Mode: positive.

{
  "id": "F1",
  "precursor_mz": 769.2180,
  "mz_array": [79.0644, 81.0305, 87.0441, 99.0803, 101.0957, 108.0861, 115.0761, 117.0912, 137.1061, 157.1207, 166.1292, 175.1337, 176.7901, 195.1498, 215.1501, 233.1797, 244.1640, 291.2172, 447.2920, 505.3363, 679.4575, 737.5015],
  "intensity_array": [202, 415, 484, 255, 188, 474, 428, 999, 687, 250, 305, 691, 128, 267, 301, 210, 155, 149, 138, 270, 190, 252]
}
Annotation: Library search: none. Formula: undetermined. Small ions: 115.0761 C6H11O2+, 87.0441 C4H7O2+. It comes off at 9.8 min.

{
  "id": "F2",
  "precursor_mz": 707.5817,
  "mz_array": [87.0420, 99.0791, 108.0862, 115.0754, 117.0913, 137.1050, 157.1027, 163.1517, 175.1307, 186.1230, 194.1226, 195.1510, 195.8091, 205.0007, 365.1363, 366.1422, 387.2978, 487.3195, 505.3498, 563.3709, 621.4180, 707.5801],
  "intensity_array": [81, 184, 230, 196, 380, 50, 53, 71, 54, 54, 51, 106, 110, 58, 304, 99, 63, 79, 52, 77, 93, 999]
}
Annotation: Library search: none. Formula: undetermined. It comes off at 9.9 min.

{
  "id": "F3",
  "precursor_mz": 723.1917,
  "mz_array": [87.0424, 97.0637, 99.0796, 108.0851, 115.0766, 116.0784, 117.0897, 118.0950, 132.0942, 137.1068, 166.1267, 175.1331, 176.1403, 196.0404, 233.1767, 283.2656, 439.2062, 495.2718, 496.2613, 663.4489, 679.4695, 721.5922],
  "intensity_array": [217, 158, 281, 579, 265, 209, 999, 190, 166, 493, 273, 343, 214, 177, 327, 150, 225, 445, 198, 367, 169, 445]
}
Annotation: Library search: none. Formula: undetermined. Small ions: 137.1068 C8H13N2+. It comes off at 9.9 min.

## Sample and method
MS platform: maXis
Sample metadata: run type: blank
Dataset: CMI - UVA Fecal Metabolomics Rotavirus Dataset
Keywords: CMI, GNPS, Fecal, Metabolomics
